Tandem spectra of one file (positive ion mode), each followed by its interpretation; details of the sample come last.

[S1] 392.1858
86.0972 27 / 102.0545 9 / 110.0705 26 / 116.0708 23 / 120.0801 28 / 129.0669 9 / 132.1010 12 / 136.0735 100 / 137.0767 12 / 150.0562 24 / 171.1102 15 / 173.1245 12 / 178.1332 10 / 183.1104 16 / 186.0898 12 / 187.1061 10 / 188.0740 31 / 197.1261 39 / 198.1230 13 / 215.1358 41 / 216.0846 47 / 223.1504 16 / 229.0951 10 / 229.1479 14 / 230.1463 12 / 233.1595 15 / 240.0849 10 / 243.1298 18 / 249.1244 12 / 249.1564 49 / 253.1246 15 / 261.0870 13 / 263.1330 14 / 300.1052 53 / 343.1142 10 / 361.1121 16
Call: By mass alone: 120.0801 C8H10N+, 116.0708 C5H10NO2+, 102.0545 C4H8NO2+, 86.0972 C5H12N+. RT = 187 s

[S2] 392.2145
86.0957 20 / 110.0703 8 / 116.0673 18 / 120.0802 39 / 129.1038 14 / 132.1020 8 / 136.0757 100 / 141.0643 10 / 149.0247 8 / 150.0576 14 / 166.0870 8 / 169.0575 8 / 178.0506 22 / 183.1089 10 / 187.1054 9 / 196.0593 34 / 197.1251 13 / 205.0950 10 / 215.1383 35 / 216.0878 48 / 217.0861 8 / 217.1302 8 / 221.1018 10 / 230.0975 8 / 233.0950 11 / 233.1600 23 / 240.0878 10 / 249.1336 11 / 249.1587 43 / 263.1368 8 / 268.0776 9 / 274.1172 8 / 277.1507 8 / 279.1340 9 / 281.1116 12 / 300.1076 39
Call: By mass alone: 136.0757 C8H10NO+, 132.1020 C6H14NO2+, 120.0802 C8H10N+, 86.0957 C5H12N+. RT = 185 s

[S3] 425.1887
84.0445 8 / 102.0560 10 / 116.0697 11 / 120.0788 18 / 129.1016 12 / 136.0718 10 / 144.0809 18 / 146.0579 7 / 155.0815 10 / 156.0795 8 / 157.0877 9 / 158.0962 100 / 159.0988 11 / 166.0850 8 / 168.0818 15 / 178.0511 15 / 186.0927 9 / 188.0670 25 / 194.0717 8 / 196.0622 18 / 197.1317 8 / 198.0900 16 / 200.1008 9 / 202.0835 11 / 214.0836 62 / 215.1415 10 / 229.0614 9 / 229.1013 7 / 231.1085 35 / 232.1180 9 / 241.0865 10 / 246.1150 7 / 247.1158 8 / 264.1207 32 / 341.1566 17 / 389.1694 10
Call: Best ion formula, uncertain: C20H29N2O8+. This scan alone may not settle the call. Confidence 0.72. RT = 181 s.
Structure candidates for C20H28N2O8 [M+H]+, most likely first: O=C(CNC(Cc1ccccc1)C(=O)N1CCCC1C(=O)O)C(O)C(O)C(O)CO (in silico) (0.12); none of these (0.88)
Assigned peaks: 84.0445 C4H6NO+; 116.0697 C5H10NO2+; 129.1016 C6H13N2O+; 144.0809 C10H10N+; 155.0815 C7H11N2O2+; 156.0795 C11H10N+; 158.0962 C11H12N+; 166.0850 C9H12NO2+; 196.0622 C12H8N2O+•; 197.1317 C15H17+; 198.0900 C13H12NO+; 214.0836 C10H14O5+•; 215.1415 C15H19O+; 229.0614 C12H9N2O3+ loss of C8H20O5; 232.1180 C10H18NO5+ loss of C10H11NO3; 247.1158 C11H19O6+ loss of C9H10N2O2; 264.1207 C14H18NO4+ loss of C6H11NO4; 341.1566 C17H25O7+ loss of C3H4N2O; 389.1694 C20H25N2O6+ loss of 2 H2O

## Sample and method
The study covers: Homo sapiens, Bacteria
MS platform: Orbitrap Fusion
Preparation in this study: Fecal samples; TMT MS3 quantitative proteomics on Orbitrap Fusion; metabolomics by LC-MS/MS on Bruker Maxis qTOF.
Study: UC Severity Multiomics MSV000082094
